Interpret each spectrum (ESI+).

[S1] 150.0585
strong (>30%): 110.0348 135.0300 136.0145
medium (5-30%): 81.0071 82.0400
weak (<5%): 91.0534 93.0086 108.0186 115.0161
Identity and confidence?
Best ion formula, uncertain: C5H12NO2S+. Some main peaks are unassigned, so the spectrum may be mixed. RT = 0.3 min

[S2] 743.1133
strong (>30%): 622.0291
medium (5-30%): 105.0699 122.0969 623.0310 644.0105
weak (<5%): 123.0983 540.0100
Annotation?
Fragments with one fitting formula: 122.0969 C8H12N+, 105.0699 C8H9+. RT = 0.7 min

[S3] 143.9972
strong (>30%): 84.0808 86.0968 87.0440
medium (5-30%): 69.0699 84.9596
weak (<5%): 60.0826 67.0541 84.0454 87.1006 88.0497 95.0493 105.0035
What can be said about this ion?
Unassigned. RT = 0.2 min

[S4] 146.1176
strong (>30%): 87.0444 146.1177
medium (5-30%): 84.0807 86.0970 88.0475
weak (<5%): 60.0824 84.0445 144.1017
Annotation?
Tentatively Acetylcholine, CC(=O)OCC[N+](C)(C)C (C7H16NO2, [M]+). RT = 0.2 min.
Ranked candidates for C7H16NO2 [M]+: Acetylcholine, CC(=O)OCC[N+](C)(C)C: 0.57; Deoxycarnitine, C[N+](C)(C)CCCC(=O)O: 0.09; something else: 0.34
Fragment ions: 84.0807 C5H10N+ (C2H6O2 lost); 86.0970 C5H12N+ (C2H4O2 lost); 87.0444 C4H7O2+ (C3H9N lost); 146.1177 C7H16NO2+ precursor

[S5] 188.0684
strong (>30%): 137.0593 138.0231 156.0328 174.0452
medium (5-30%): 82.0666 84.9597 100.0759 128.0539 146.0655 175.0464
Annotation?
Best ion formula, uncertain: C9H11NNaO2+. This ion alone may not settle the call. Some main peaks are unassigned, so the spectrum may be mixed. RT = 0.5 min

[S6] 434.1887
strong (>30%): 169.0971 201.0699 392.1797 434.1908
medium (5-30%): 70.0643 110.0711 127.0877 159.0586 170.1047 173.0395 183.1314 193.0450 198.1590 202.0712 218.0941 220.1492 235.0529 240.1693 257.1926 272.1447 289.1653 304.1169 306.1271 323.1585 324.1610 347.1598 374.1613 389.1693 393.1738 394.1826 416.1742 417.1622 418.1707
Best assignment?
C17H32N5O4S2+; most likely C17H31N5O4S2 as [M+H]+. No structure assigned. This scan alone may not settle the call. RT = 0.4 min.
Fragment ions: 70.0643 C4H8N+; 110.0711 C5H8N3+; 127.0877 C6H11N2O+; 159.0586 C6H11N2OS+; 169.0971 C8H13N2O2+; 170.1047 C6H12N5O+; 306.1271 C15H20N3O2S+; 389.1693 C16H29N4O3S2+ (CH3NO lost); 392.1797 C15H30N5O3S2+ (C2H2O lost); 417.1622 C17H29N4O4S2+ (NH3 lost); 418.1707 C17H30N4O4S2+•; 434.1908 C17H32N5O4S2+ precursor

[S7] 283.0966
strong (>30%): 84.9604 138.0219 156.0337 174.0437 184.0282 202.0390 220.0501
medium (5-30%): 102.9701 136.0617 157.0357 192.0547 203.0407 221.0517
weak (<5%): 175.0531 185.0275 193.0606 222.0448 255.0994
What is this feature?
Likely calcium adduct ion: CaC11H19N2O4+. RT = 0.5 min

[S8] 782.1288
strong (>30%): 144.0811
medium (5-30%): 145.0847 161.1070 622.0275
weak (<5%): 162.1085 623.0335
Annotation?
Fragments with one fitting formula: 161.1070 C10H13N2+, 144.0811 C10H10N+. RT = 1.2 min

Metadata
Source: Acinonyx jubatus
Instrument: maXis
Study design: Fecal metabolomes of captive cheetahs were profiled during a planned diet change, as part of a study of cheetah liver necrosis syndrome.
Treatment: diet transition phase 2
Extract: 50% methanol
Material: feces
Method: C18 UHPLC, maXis Q-TOF, positive mode
Dataset: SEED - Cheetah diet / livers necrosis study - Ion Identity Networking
Keywords: cheetah, liver, diet, food, fecal
